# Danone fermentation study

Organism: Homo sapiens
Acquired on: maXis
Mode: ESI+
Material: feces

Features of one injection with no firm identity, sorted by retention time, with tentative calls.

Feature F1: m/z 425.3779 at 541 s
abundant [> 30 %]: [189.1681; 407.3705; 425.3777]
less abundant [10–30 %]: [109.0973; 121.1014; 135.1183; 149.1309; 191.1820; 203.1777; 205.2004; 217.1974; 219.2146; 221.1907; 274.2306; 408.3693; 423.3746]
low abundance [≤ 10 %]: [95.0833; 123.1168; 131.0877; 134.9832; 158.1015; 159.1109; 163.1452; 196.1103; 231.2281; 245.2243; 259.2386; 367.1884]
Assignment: Ion formula C30H49O+; adduct and structure open.

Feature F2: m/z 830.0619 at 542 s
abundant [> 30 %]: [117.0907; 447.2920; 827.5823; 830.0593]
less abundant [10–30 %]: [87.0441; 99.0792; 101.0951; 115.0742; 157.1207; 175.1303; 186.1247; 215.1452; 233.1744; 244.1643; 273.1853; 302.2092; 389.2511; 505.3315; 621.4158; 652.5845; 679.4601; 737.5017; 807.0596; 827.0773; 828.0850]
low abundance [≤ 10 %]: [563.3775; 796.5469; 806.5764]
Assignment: By mass alone: 87.0441 C4H7O2+. No formula scored well. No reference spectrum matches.

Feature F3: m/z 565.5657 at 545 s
abundant [> 30 %]: [282.2787 [C18H36NO+]; 310.3108 [C20H40NO+]; 565.5663 [precursor]]
less abundant [10–30 %]: [281.2962; 283.2810; 299.3057 [C18H39N2O+]; 311.3140; 327.3369 [C20H43N2O+]]
low abundance [≤ 10 %]: [300.3117; 309.3265 [C20H41N2+]; 312.3141; 328.3422; 563.4294]
Assignment: [M+H]+ of C36H72N2O2; probably N-[2-(hexadecanoylamino)ethyl]octadecanamide, CCCCCCCCCCCCCCCCCC(=O)NCCNC(=O)CCCCCCCCCCCCCCC or a near isomer. Likely class: Fatty Acyls.
Possible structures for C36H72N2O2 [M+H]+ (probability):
0.73 N-[2-(hexadecanoylamino)ethyl]octadecanamide, CCCCCCCCCCCCCCCCCC(=O)NCCNC(=O)CCCCCCCCCCCCCCC
0.27 other

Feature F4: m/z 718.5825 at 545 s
abundant [> 30 %]: [538.5193 [C34H68NO3+]; 539.5213; 556.5291 [C34H70NO4+]; 557.5364]
less abundant [10–30 %]: [266.2834 [C18H36N+]; 272.2586 [C16H34NO2+]; 284.2932 [C18H38NO+]; 520.5098 [C34H66NO2+]; 715.4861; 715.5346; 715.6118; 716.4843]
low abundance [≤ 10 %]: [81.0701 [C6H9+]; 175.1181; 203.1289; 206.1400; 215.1541; 246.1938; 349.2625; 416.3222; 433.2206; 520.4624; 558.4921; 558.5440 [C34H72NO4+]; 681.5343; 716.5286; 716.5808; 718.5755 [precursor]]
Assignment: A weak lead: HexCer 34:0;O3, C40H79NO9, [M+H]+.

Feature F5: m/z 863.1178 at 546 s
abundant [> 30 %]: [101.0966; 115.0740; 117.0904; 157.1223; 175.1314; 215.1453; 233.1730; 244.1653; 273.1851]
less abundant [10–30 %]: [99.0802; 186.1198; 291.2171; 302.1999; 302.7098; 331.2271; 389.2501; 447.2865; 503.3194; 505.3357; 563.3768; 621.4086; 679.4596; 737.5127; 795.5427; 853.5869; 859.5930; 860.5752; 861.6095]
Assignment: By mass alone: 157.1223 C9H17O2+, 101.0966 C6H13O+. No formula scored well. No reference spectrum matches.

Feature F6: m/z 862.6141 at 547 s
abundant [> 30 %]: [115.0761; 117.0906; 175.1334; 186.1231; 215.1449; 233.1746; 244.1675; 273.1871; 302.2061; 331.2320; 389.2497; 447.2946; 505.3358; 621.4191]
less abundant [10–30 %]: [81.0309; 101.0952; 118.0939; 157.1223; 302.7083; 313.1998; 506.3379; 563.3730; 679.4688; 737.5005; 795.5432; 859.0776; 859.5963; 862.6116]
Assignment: By mass alone: 157.1223 C9H17O2+. No formula scored well. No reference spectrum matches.

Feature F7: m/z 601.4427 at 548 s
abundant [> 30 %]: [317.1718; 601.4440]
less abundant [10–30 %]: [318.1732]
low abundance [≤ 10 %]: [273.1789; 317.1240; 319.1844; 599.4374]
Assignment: Ion formula probably C37H61O6+. This scan alone may not settle the call.

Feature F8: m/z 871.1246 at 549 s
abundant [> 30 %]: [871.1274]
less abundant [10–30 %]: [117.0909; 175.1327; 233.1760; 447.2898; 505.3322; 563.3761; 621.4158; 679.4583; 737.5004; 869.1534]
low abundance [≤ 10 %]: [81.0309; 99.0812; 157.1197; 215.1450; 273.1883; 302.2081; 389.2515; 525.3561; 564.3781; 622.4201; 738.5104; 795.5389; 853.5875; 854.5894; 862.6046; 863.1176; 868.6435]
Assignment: By mass alone: 117.0909 C6H13O2+. No formula scored well. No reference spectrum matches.

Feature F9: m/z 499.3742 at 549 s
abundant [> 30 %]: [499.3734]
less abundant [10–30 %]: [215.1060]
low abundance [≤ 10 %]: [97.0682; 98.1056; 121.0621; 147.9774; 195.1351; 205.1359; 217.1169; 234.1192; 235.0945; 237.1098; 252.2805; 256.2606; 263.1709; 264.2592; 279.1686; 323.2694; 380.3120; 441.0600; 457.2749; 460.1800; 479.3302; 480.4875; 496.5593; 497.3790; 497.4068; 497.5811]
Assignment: Ion formula probably C30H52NaO4+. This scan alone may not settle the call.

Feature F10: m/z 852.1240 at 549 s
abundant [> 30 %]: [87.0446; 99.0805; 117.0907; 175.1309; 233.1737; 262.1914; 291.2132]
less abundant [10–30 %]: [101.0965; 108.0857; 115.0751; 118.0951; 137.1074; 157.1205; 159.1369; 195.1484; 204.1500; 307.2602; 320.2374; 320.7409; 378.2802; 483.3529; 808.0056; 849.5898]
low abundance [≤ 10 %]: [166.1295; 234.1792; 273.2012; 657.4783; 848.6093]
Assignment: By mass alone: 137.1074 C8H13N2+, 101.0965 C6H13O+, 99.0805 C6H11O+, 87.0446 C4H7O2+. No formula scored well. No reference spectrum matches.

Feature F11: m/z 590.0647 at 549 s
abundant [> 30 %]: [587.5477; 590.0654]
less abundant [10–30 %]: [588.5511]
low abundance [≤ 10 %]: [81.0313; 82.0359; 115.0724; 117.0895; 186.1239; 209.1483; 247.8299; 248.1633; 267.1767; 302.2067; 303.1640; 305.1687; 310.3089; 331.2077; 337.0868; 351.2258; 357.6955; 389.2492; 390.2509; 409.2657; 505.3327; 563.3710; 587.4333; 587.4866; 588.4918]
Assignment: Likely inorganic or metal-containing ion. This scan alone may not settle the call.

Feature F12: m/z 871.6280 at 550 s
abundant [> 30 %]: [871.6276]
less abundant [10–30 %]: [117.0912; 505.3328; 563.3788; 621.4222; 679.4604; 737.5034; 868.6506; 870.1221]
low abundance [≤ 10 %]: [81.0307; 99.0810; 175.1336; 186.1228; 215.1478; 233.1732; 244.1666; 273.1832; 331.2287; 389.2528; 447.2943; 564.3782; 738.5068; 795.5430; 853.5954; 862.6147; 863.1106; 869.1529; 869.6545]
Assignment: By mass alone: 117.0912 C6H13O2+, 99.0810 C6H11O+. No formula scored well. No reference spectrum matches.

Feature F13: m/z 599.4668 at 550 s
abundant [> 30 %]: [411.3620 [C29H47O+]; 412.3659]
less abundant [10–30 %]: [317.1714]
low abundance [≤ 10 %]: [295.1875; 318.1734; 413.3660; 597.4749]
Assignment: Ion formula probably C38H63O5+. This scan alone may not settle the call.

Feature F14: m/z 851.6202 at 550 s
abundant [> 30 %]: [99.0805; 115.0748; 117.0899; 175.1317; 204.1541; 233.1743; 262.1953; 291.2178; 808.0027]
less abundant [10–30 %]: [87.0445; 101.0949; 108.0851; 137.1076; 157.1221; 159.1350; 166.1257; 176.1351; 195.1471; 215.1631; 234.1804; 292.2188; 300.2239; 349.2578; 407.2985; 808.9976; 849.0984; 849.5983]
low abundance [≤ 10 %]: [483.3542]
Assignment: By mass alone: 157.1221 C9H17O2+, 137.1076 C8H13N2+, 99.0805 C6H11O+, 87.0445 C4H7O2+. No formula scored well. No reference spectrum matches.

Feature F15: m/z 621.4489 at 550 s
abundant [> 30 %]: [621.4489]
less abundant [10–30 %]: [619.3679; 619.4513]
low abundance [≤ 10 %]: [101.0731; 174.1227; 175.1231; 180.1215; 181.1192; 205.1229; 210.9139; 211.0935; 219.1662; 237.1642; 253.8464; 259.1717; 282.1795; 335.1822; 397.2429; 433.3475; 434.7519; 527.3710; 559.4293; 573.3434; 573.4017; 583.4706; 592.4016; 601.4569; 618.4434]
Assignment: Ion formula probably C38H62NaO5+. This ion alone may not settle the call.

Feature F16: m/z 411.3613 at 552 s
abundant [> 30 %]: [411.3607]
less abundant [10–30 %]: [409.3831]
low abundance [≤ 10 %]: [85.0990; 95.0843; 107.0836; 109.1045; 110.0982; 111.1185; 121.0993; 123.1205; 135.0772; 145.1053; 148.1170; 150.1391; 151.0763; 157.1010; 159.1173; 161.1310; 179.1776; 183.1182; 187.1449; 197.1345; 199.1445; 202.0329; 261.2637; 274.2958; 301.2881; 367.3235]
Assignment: Ion formula C29H47O+; adduct and structure open. This scan alone may not settle the call.

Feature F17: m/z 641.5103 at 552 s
abundant [> 30 %]: [145.0604 [C5H9N2O3+]; 237.2201 [C16H29O+]; 266.2472 [C17H32NO+]; 294.2417 [C18H32NO2+]; 399.2804; 623.4965 [C36H67N2O6+]; 641.5109 [precursor]]
less abundant [10–30 %]: [106.0505 [C3H8NO3+]; 163.0655; 238.2230; 295.2485; 312.2474; 313.2542; 325.1996 [C18H29O5+]; 330.2656 [C21H34N2O+•]; 337.1021; 381.2726 [C21H37N2O4+]; 400.2893; 536.4614; 624.5031 [C36H68N2O6+•]; 638.5096; 639.4709]
low abundance [≤ 10 %]: [88.0402; 121.0996; 251.2346; 296.1907; 326.2057; 359.2139]
Assignment: C36H69N2O7+; most likely C36H68N2O7 as [M+H]+. No structure assigned. Likely class: Carboxylic acids and derivatives.
Possible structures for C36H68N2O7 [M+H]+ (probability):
0.14 Topostin D (D640), CCCCCCCCCCCCCC(CC(=O)NCC(=O)NC(CO)C(=O)O)OC(=O)CCCCCCCCCCCC(C)C
0.14 CC(C)CCCCCCCCCCCC(=O)OC(CCCCCCCCCCC(C)C)CC(=O)NCC(=O)NC(CO)C(=O)O
0.04 NAGlySer 15:0/16:0, CCCCCCCCCCCCCCC(=O)OC(CCCCCCCC)CCCCCCC(=O)NCC(=O)NC(CO)C(=O)O
0.68 other

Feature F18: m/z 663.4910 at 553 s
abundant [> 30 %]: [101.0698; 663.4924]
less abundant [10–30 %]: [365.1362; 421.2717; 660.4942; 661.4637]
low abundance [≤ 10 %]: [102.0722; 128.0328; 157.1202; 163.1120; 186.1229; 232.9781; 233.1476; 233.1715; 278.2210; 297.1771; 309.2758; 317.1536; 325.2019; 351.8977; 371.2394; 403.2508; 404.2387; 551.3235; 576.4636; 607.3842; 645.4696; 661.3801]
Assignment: Ion formula probably C36H68N2NaO7+. This scan alone may not settle the call.

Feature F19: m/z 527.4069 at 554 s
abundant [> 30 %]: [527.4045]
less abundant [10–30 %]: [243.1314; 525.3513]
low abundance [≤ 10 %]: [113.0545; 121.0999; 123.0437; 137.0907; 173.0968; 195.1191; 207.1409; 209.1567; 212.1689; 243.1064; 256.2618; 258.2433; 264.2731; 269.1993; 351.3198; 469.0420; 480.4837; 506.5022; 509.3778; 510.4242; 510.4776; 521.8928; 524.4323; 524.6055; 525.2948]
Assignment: By mass alone: 121.0999 C9H13+. No formula scored well. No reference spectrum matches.
